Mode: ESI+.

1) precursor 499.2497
123.0799 [100.0], 124.0857 [87.7], 123.0408 [74.4] "C5H8NaO2+", 137.0567 [66.7], 195.0994 [65.9], 181.0818 [61.6] "C8H14NaO3+"
255.1190 [57.6], 237.1086 [56.9], 137.0944 [54.2], 179.1048 [53.5]
Annotation: Best ion formula, uncertain: C23H40NaO10+. Elutes at 10.4 min.

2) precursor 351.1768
293.1364 [100.0], 123.0805 [85.9], 351.1757 [66.3] "precursor", 349.1943 [45.1], 235.0928 [41.3] "C11H16NaO4+ (loss of C6H12O2)", 137.0953 [30.1] "C9H13O+"
124.0846 [26.3], 121.1003 [25.4] "C9H13+", 95.0855 [24.7] "C7H11+", 109.0993 [24.1]
Annotation: Best ion formula, uncertain: C17H28NaO6+. Elutes at 10.5 min.

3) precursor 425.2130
123.0798 [100.0], 124.0859 [84.9], 123.0420 [44.2], 179.0670 [42.4], 165.0901 [40.9] "C10H13O2+", 237.1062 [39.1] "C11H18NaO4+ (loss of C9H16O4)"
137.0956 [37.7] "C9H13O+", 235.1292 [34.5], 195.1004 [33.7] "C11H15O3+", 123.1150 [33.6]
Annotation: C20H34NaO8+; most likely C20H34O8 as [M+Na]+. No structure assigned. This scan alone may not settle the call. Elutes at 10.6 min.

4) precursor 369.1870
123.0794 [100.0], 237.1095 [48.6] "C11H18NaO4+ (loss of C6H12O3)", 183.0630 [36.8], 123.0409 [32.6] "C5H8NaO2+", 124.0874 [32.1], 137.0946 [29.6] "C9H13O+"
95.0843 [26.0], 181.0833 [26.0], 179.0690 [24.8] "C10H11O3+ (loss of C7H19NaO4)", 121.1001 [23.8] "C9H13+"
Annotation: C17H30NaO7+; most likely C17H30O7 as [M+Na]+. No structure assigned. This scan alone may not settle the call. Elutes at 10.6 min.

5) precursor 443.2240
123.0802 [100.0], 124.0853 [52.9], 123.0404 [35.6] "C5H8NaO2+", 237.1095 [35.4], 197.0777 [31.3], 255.1192 [29.8]
195.0987 [28.3], 137.0573 [26.8], 137.0946 [25.6] "C9H13O+", 181.0833 [24.5]
Annotation: Best ion formula, uncertain: C20H36NaO9+. This scan alone may not settle the call. Elutes at 10.6 min.

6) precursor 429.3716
165.0905 [100.0] "C10H13O2+", 164.0827 [14.6], 123.0796 [14.5], 166.0937 [13.7], 124.0857 [12.3], 163.1113 [11.9] "C11H15O+"
205.1202 [11.4] "C13H17O2+", 177.0905 [10.2] "C11H13O2+", 191.1062 [9.2] "C12H15O2+", 137.0953 [8.4] "C9H13O+"
Annotation: Best ion formula, uncertain: C29H49O2+. Likely class: Prenol lipids. Elutes at 10.6 min.
Possible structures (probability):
- Cc1c(C)c2c(c(C)c1O)CCC(C)(C=CCC(C)CCCC(C)CCCC(C)C)O2 as [M+H]+ 0.30
- Cc1c(C)c2c(c(C)c1O)CCC(C)(CCCC(C)CCCC(C)CCCC(C)(C)O)O2 as [M+H-H2O]+ 0.04
- Cc1c(C)c2c(c(C)c1O)CCC(C)(CCCC(C)CCCC(C)CCC1CC1C)O2 as [M+H]+ 0.04
- not listed 0.62

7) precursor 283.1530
123.0800 [100.0], 121.1010 [45.6] "C9H13+ (loss of C6H10O5)", 137.0962 [32.1] "C9H13O+ (loss of C6H10O4)", 149.0950 [28.4] "C10H13O+ (loss of C5H10O4)", 109.1012 [26.1] "C8H13+ (loss of C7H10O5)", 107.0851 [24.4] "C8H11+ (loss of C7H12O5)"
105.0695 [21.6] "C8H9+ (loss of C7H14O5)", 119.0848 [19.3] "C9H11+ (loss of C6H12O5)", 133.1014 [18.7] "C10H13+ (loss of C5H10O5)", 151.0763 [18.1]
Annotation: Likely artemisinin, CC1CCC2C(C)C(=O)OC3OC4(C)CCC1C32OO4 (C15H22O5, [M+H]+). Elutes at 10.6 min.
Possible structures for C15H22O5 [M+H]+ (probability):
- artemisinin, CC1CCC2C(C)C(=O)OC3OC4(C)CCC1C32OO4 0.71
- CC1CCC2CC(=O)OC3(C)OC4(C)CCC1C23OO4 0.05
- CC1CCC23OOC(C)(O2)C2OC3(C1)C(C)C(=O)C2C 0.04
- CC1COC2OC3(C)CCC4C(C)C(=O)CC1C24OO3 0.03
- not listed 0.17

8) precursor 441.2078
124.0863 [100.0], 123.0795 [71.2], 97.0646 [58.2] "C6H9O+", 237.1094 [56.9], 123.0412 [55.6], 195.0989 [49.4]
137.0951 [47.7] "C9H13O+", 109.0997 [45.8], 139.0748 [40.9] "C8H11O2+", 255.1181 [36.4]
Annotation: Best ion formula, uncertain: C20H34NaO9+. This scan alone may not settle the call. Elutes at 10.6 min.

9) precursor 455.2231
124.0863 [100.0], 123.0796 [74.5], 123.0413 [51.8], 97.0637 [46.1] "C6H9O+", 137.0960 [44.9] "C9H13O+", 209.0796 [42.8] "C11H13O4+"
95.0844 [40.4] "C7H11+", 109.1002 [35.0] "C8H13+", 99.0424 [33.8], 455.2256 [32.1] "precursor"
Annotation: C21H36NaO9+; most likely C21H36O9 as [M+Na]+. No structure assigned. This scan alone may not settle the call. Elutes at 10.7 min.

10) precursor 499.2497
123.0795 [100.0], 124.0861 [97.4], 181.0829 [53.8], 237.1080 [52.7], 123.0412 [48.5], 295.1512 [35.6]
197.0768 [28.2] "C8H14NaO4+", 99.0432 [27.7] "C5H7O2+", 255.1173 [26.2], 137.0563 [26.2] "C6H10NaO2+"
Annotation: Best ion formula, uncertain: C23H40NaO10+. Elutes at 11.0 min.

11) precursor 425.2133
124.0867 [100.0], 123.0793 [63.3], 237.1086 [39.4], 137.0956 [31.1] "C9H13O+", 179.0679 [25.4], 97.0655 [23.3] "C6H9O+"
195.0971 [23.2] "C9H16NaO3+", 181.0813 [21.5] "C8H14NaO3+", 121.1010 [20.7] "C9H13+", 109.1006 [18.5] "C8H13+"
Annotation: Best ion formula, uncertain: C20H34NaO8+. This spectrum alone may not be enough to confirm it. Elutes at 11.1 min.

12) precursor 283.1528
123.0795 [100.0], 137.0952 [49.9] "C9H13O+ (loss of C6H10O4)", 97.0641 [34.8] "C6H9O+ (loss of C9H14O4)", 109.0639 [27.4] "C7H9O+ (loss of C8H14O4)", 121.1013 [25.3] "C9H13+ (loss of C6H10O5)", 113.0597 [21.7] "C6H9O2+ (loss of C9H14O3)"
109.1015 [20.2] "C8H13+ (loss of C7H10O5)", 99.0432 [20.1] "C5H7O2+ (loss of C10H16O3)", 133.1002 [17.8] "C10H13+ (loss of C5H10O5)", 105.0681 [15.5] "C8H9+ (loss of C7H14O5)"
Annotation: Likely artemisinin, CC1CCC2C(C)C(=O)OC3OC4(C)CCC1C32OO4 (C15H22O5, [M+H]+). Elutes at 11.1 min.
Possible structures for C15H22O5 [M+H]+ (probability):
- artemisinin, CC1CCC2C(C)C(=O)OC3OC4(C)CCC1C32OO4 0.70
- CC1CCC2CC(=O)OC3(C)OC4(C)CCC1C23OO4 0.05
- CC1CCC23OOC(C)(O2)C2OC3(C1)C(C)C(=O)C2C 0.04
- CC1COC2OC3(C)CCC4C(C)C(=O)CC1C24OO3 0.03
- not listed 0.18

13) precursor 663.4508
495.2640 [100.0] "C30H40O4P+ (loss of C12H24)", 551.3281 [62.5] "C34H48O4P+ (loss of C8H16)", 496.2691 [30.9], 607.3902 [30.3] "C38H56O4P+ (loss of C4H8)", 439.2003 [30.0] "C26H32O4P+", 552.3300 [21.6]
663.4472 [18.1] "precursor", 608.3956 [17.1], 123.0800 [12.7], 329.1533 [7.9]
Annotation: Likely Tris(2,4-di-tert-butylphenyl)phosphate, CC(C)(C)c1ccc(OP(=O)(Oc2ccc(C(C)(C)C)cc2C(C)(C)C)Oc2ccc(C(C)(C)C)cc2C(C)(C)C)c(C(C)(C)C)c1 (C42H63O4P, [M+H]+). Likely class: Organic phosphoric acids and derivatives. Elutes at 11.2 min.
Possible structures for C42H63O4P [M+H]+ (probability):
- Tris(2,4-di-tert-butylphenyl)phosphate, CC(C)(C)c1ccc(OP(=O)(Oc2ccc(C(C)(C)C)cc2C(C)(C)C)Oc2ccc(C(C)(C)C)cc2C(C)(C)C)c(C(C)(C)C)c1 0.81
- not listed 0.19

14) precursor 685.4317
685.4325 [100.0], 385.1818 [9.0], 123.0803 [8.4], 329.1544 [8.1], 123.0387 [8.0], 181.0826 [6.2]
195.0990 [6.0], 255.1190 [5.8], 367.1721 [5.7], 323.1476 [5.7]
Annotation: Best ion formula, uncertain: C42H63NaO4P+. Another ion of the same compound would help confirm this. Elutes at 11.2 min.

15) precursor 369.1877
123.0801 [100.0], 237.1090 [39.3] "C11H18NaO4+ (loss of C6H12O3)", 137.0960 [38.8] "C9H13O+", 109.1020 [31.3] "C8H13+", 179.0664 [27.7] "C8H12NaO3+ (loss of C9H18O4)", 181.0821 [27.1] "C8H14NaO3+ (loss of C9H16O4)"
121.1006 [26.4] "C9H13+", 124.0851 [26.3], 123.0406 [24.3] "C5H8NaO2+", 121.0626 [19.8]
Annotation: Best ion formula, uncertain: C17H30NaO7+. This scan alone may not settle the call. Elutes at 11.3 min.

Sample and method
Organism: Homo sapiens
MS platform: maXis
Study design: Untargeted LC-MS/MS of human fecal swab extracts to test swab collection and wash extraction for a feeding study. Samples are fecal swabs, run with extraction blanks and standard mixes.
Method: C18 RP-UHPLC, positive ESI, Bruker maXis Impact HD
Material: feces (swab extract)
Extract: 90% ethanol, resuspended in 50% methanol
Data set: feeding study
Keywords: human, fecal, swab wash test
